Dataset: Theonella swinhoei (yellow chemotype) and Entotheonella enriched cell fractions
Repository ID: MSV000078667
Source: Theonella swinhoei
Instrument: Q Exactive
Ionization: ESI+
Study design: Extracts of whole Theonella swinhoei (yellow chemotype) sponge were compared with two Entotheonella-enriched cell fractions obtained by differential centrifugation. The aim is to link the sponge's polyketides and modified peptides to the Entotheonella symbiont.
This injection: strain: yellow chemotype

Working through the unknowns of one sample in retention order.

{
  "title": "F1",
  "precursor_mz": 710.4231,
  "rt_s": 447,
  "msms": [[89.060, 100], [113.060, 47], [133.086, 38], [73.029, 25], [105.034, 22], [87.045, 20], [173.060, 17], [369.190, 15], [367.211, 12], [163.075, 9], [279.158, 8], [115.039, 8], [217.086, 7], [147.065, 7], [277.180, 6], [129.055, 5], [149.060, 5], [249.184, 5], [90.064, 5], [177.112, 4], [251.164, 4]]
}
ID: Formula candidates: C34H65NO12P+ 0.23. Low-mass fragments fit 89.060 C4H9O2+, 87.045 C4H7O2+, 73.029 C3H5O2+.

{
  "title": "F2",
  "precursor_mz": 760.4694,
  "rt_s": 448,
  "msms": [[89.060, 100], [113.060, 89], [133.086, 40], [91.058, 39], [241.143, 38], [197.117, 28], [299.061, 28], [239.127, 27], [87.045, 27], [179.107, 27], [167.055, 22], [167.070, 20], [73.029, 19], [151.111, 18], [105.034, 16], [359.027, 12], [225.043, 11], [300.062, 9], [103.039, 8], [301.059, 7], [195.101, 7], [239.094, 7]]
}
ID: Low-mass fragments fit 89.060 C4H9O2+, 87.045 C4H7O2+, 73.029 C3H5O2+.

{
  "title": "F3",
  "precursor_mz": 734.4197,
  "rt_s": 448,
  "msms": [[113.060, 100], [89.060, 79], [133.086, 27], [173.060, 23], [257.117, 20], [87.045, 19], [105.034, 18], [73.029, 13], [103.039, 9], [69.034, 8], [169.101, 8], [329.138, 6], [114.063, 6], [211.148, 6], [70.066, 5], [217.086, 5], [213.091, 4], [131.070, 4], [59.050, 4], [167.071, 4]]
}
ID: Low-mass fragments fit 89.060 C4H9O2+, 87.045 C4H7O2+, 73.029 C3H5O2+.

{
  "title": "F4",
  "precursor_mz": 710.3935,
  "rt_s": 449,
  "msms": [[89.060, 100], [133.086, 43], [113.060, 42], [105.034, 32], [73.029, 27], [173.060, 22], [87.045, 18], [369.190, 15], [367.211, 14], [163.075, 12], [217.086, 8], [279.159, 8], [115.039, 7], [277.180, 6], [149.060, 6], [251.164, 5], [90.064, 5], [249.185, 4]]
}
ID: Formula candidates: C33H60NO15+ 0.17. Low-mass fragments fit 89.060 C4H9O2+, 87.045 C4H7O2+, 73.029 C3H5O2+.

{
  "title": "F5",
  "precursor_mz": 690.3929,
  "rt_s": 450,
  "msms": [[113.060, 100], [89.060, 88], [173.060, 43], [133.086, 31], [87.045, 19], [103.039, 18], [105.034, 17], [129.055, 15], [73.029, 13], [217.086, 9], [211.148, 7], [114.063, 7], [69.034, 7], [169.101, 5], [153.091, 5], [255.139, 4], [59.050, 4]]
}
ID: Low-mass fragments fit 103.039 C4H7O3+, 89.060 C4H9O2+, 87.045 C4H7O2+, 73.029 C3H5O2+.

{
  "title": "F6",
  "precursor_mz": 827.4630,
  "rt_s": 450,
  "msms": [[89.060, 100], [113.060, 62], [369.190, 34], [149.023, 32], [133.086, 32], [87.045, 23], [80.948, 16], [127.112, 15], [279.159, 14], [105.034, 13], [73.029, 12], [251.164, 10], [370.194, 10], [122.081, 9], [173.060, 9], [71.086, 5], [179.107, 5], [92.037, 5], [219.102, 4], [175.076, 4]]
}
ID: Low-mass fragments fit 122.081 C4H12NO3+, 89.060 C4H9O2+, 87.045 C4H7O2+, 73.029 C3H5O2+, 71.086 C5H11+.

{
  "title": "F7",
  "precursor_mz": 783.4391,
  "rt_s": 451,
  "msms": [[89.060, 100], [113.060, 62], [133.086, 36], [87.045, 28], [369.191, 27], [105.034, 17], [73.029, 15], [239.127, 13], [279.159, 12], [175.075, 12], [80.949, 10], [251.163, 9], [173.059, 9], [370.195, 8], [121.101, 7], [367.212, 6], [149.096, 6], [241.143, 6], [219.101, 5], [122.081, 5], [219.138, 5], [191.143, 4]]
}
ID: Low-mass fragments fit 122.081 C4H12NO3+, 89.060 C4H9O2+, 87.045 C4H7O2+, 73.029 C3H5O2+.

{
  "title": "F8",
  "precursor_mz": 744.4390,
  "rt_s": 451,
  "msms": [[89.060, 100, "C4H9O2+"], [113.060, 61, "C6H9O2+"], [225.112, 35, "C12H17O4+"], [133.086, 34], [91.058, 30], [87.045, 20, "C4H7O2+"], [167.055, 18, "C5H11O6+"], [299.061, 16], [73.029, 16, "C3H5O2+"], [241.144, 16, "C13H21O4+"], [301.059, 10, "C12H13O9+"], [239.128, 9, "C13H19O4+"], [163.076, 9, "C10H11O2+"], [179.106, 9, "C11H15O2+"], [197.117, 9, "C11H17O3+"], [300.061, 8], [135.081, 8, "C9H11O+"], [181.086, 8, "C10H13O3+"], [151.112, 7, "C10H15O+"], [167.070, 7, "C9H11O3+"], [73.048, 7], [105.034, 7, "C7H5O+"]]
}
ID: Ion C34H66NO16+, likely [M+NH4]+ of C34H62O16; structure open.
